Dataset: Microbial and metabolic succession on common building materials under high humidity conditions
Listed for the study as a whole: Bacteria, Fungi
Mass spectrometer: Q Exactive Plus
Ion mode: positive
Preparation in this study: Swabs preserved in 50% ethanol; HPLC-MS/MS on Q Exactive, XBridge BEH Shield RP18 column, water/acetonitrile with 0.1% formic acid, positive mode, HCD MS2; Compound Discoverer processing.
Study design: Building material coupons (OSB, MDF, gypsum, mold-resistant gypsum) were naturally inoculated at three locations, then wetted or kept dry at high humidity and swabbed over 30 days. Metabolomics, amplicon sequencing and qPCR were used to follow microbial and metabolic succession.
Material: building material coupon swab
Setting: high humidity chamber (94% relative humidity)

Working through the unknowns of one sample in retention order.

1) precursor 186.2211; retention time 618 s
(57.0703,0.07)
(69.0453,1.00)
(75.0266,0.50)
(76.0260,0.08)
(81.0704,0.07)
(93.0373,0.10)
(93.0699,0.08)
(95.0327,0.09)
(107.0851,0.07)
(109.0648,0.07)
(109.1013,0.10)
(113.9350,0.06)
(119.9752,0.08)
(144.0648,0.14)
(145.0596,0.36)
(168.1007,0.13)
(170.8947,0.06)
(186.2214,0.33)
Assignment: Best ion formula, uncertain: C12H28N+. A better scan would help confirm this. Much of the strong signal is not assigned to this ion.

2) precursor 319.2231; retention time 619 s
(55.0547,0.02)
(57.0705,0.26) [C4H9+]
(67.0547,0.18) [C5H7+]
(69.0704,0.17) [C5H9+]
(71.0860,0.22) [C5H11+]
(73.8772,0.01)
(75.0264,0.03)
(77.1082,0.01)
(81.0702,0.28) [C6H9+]
(83.0858,0.12) [C6H11+]
(85.1016,0.13) [C6H13+]
(89.0600,0.02)
(95.0857,0.49) [C7H11+]
(97.1012,0.13) [C7H13+]
(109.1012,0.36) [C8H13+]
(111.1168,0.10) [C8H15+]
(113.0595,0.02)
(123.1167,0.19) [C9H15+ (loss of C9H17NaO3)]
(137.1317,0.10) [C10H17+ (loss of C8H15NaO3)]
(145.0646,0.09)
(159.9441,0.01)
(175.8582,0.01)
(192.8365,0.01)
(193.1951,0.03)
(211.2046,0.13) [C14H27O+ (loss of C4H5NaO2)]
(229.2153,0.14) [C14H29O2+ (loss of C4H3NaO)]
(258.1884,0.02)
(285.2412,1.00)
(319.2233,0.02) [C18H32NaO3+ (precursor)]
Assignment: The ion is C18H32NaO3+. Another ion of the same compound would help confirm this.

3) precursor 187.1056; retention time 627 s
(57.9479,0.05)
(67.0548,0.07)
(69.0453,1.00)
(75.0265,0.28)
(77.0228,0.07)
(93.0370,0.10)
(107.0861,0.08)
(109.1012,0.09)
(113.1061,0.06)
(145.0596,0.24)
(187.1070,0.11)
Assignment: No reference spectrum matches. No formula scored well. Neutral losses: C3H6 to 145.0596. Fragments with one fitting formula: 145.0596 C5H9N2O3+, 113.1061 C6H13N2+, 77.0228 C2H5O3+.

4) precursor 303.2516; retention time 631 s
(55.0548,0.01)
(57.0340,0.01)
(57.0705,0.19) [C4H9+]
(67.0548,0.10) [C5H7+]
(69.0704,0.22) [C5H9+]
(71.0860,0.14) [C5H11+]
(75.0265,0.27)
(81.0702,0.16) [C6H9+]
(83.0857,0.04)
(85.1015,0.07) [C6H13+]
(89.0597,0.01)
(93.0368,0.09)
(95.0857,0.25) [C7H11+]
(97.1011,0.03)
(103.0751,0.02)
(109.1012,0.11) [C8H13+ (loss of C9H22O4)]
(111.1167,0.17) [C8H15+ (loss of C9H20O4)]
(117.0726,0.04)
(123.1164,0.05) [C9H15+ (loss of C8H20O4)]
(137.1324,0.01)
(149.0228,0.01)
(229.2151,0.01)
(242.2287,0.09)
(260.2395,0.06)
(285.2413,0.15) [C17H33O3+ (loss of H2O)]
(286.2184,1.00)
(303.2522,0.02) [C17H35O4+ (precursor)]
Assignment: The ion is C17H35O4+. Class: Glycerolipids.

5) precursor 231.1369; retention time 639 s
(69.0705,0.18) [C5H9+ (loss of C10H10O2)]
(89.0024,0.02)
(147.0802,0.03)
(161.0592,0.06) [C10H9O2+ (loss of C5H10)]
(175.0748,1.00) [C11H11O2+ (loss of C4H8)]
(176.0786,0.05)
(231.1372,0.43) [C15H19O2+ (precursor)]
Assignment: C15H19O2+; most likely C15H18O2 as [M+H]+. No structure assigned.

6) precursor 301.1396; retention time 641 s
(69.0706,0.06) [C5H9+]
(71.0497,0.09) [C4H7O+]
(109.1011,0.05) [C8H13+ (loss of C8H9NaO4)]
(128.9989,0.03)
(173.1322,0.05) [C13H17+ (loss of C3H5NaO4)]
(175.0747,0.64) [C11H11O2+ (loss of C5H11NaO2)]
(187.0756,0.07) [C12H11O2+ (loss of C4H11NaO2)]
(191.0698,0.06) [C11H11O3+ (loss of C5H11NaO)]
(227.1062,0.06) [C15H15O2+ (loss of CH7NaO2)]
(231.1371,1.00) [C15H19O2+ (loss of CH3NaO2)]
(231.1588,0.06)
(232.1413,0.18)
(243.1374,0.19) [C16H19O2+ (loss of H3NaO2)]
(245.1159,0.65)
(246.1223,0.06)
(292.9752,0.05)
(301.1404,0.17) [C16H22NaO4+ (precursor)]
Assignment: C16H22NaO4+; most likely C16H22O4 as [M+Na]+. No structure assigned.

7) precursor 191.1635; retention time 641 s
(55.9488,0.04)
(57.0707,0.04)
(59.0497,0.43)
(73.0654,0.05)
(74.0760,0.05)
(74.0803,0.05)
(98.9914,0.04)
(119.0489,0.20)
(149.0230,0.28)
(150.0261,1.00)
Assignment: Best ion formula, uncertain: C10H23O3+. Much of the strong signal is not assigned to this ion.

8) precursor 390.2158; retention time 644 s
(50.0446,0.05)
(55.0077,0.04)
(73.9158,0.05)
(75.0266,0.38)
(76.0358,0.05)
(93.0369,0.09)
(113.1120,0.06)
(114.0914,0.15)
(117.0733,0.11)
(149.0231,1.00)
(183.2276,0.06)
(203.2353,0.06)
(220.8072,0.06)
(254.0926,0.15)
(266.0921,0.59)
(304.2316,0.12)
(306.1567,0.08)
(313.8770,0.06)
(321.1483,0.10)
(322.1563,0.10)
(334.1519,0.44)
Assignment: The ion is C24H28N3O2+. A better scan would help confirm this.

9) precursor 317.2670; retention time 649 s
(55.0550,0.05) [C4H7+]
(57.0705,0.56) [C4H9+]
(67.0547,0.38) [C5H7+]
(69.0703,0.34) [C5H9+]
(71.0860,0.49) [C5H11+]
(75.0450,0.04) [C3H7O2+]
(81.0702,0.56) [C6H9+]
(83.0859,0.33) [C6H11+]
(85.1013,0.43) [C6H13+]
(95.0857,1.00) [C7H11+]
(97.1013,0.17) [C7H13+]
(109.1010,0.44) [C8H13+]
(111.1170,0.06) [C8H15+]
(123.1170,0.07) [C9H15+ (loss of C9H22O4)]
(130.1104,0.04)
(137.1320,0.08) [C10H17+ (loss of C8H20O4)]
(161.1309,0.04)
(299.2572,0.34) [C18H35O3+ (loss of H2O)]
Assignment: A weak lead: MG 15:0, C18H36O4, [M+H]+.

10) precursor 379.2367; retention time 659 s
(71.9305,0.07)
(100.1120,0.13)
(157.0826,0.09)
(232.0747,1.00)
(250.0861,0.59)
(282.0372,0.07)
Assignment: Best ion formula, uncertain: C24H31N2O2+. Much of the strong signal is not assigned to this ion.

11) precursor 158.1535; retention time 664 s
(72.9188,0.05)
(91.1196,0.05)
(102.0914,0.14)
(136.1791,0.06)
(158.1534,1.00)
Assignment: C9H20NO+; most likely C9H19NO as [M+H]+. No structure assigned.

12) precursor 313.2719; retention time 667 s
(55.0547,0.05) [C4H7+]
(57.0340,0.07) [C3H5O+]
(57.0705,0.29) [C4H9+]
(67.0548,0.10) [C5H7+]
(69.0701,0.07) [C5H9+]
(71.0859,0.22) [C5H11+]
(81.0702,0.21) [C6H9+]
(83.0856,0.12) [C6H11+]
(85.1014,0.13) [C6H13+]
(89.0598,0.05)
(91.0544,1.00) [C7H7+]
(92.0578,0.06)
(95.0856,0.33) [C7H11+]
(97.1014,0.08) [C7H13+]
(103.0754,0.02)
(104.8972,0.01)
(109.1011,0.14) [C8H13+]
(117.0904,0.01)
(123.1167,0.06) [C9H15+ (loss of C10H22O3)]
(137.1319,0.01)
(149.0228,0.44)
(155.8909,0.01)
(257.2470,0.08) [C16H33O2+ (loss of C3H4O)]
(313.2720,0.40) [C19H37O3+ (precursor)]
Assignment: A weak lead: MG 16:0, C19H38O4, [M+H-H2O]+.

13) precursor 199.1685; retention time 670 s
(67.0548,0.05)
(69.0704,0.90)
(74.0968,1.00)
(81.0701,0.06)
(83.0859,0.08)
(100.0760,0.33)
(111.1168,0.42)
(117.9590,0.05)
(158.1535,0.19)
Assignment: C12H23O2+; most likely C12H22O2 as [M+H]+. No structure assigned.

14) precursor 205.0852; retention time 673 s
(57.0705,0.13) [C4H9+ (loss of C8H4O3)]
(60.9557,0.02)
(72.9190,0.02)
(87.0444,0.13) [C4H7O2+ (loss of C8H6O)]
(97.9170,0.02)
(149.0229,1.00) [C8H5O3+ (loss of C4H8)]
Assignment: [M+H-H2O]+ of C12H14O4; best candidate, uncertain: Monobutyl phthalate, CCCCOC(=O)c1ccccc1C(=O)O.
Candidates for C12H14O4 [M+H-H2O]+, with the chance of each: Monobutyl phthalate, CCCCOC(=O)c1ccccc1C(=O)O: 66%; not listed: 34%

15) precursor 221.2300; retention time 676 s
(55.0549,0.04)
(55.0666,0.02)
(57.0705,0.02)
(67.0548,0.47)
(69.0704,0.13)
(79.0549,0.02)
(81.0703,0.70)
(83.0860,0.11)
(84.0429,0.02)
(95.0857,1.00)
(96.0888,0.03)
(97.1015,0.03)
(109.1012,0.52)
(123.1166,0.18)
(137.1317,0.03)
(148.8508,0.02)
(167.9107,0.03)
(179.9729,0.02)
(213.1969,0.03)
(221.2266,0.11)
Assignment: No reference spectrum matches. No formula scored well.

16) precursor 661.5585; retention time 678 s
(55.0549,0.04) [C4H7+]
(57.0340,0.02)
(57.0705,0.24) [C4H9+]
(67.0547,0.16) [C5H7+]
(69.0704,0.10) [C5H9+]
(71.0860,0.19) [C5H11+]
(75.0444,0.02)
(79.0545,0.01)
(81.0702,0.32) [C6H9+]
(83.0859,0.23) [C6H11+]
(85.1015,0.13) [C6H13+]
(89.0599,0.02)
(95.0857,0.48) [C7H11+]
(97.1014,0.12) [C7H13+]
(103.0755,0.02)
(109.1011,0.28) [C8H13+]
(111.1168,0.03)
(123.1167,0.16) [C9H15+]
(125.1322,0.02)
(137.1321,0.06) [C10H17+]
(151.1476,0.02)
(165.1633,0.02)
(221.2265,0.03)
(239.2358,0.09) [C16H31O+]
(257.2466,0.14) [C16H33O2+]
(275.2567,0.01)
(313.2722,1.00) [C19H37O3+]
(314.2761,0.10)
Assignment: Best ion formula, uncertain: C38H77O8+.
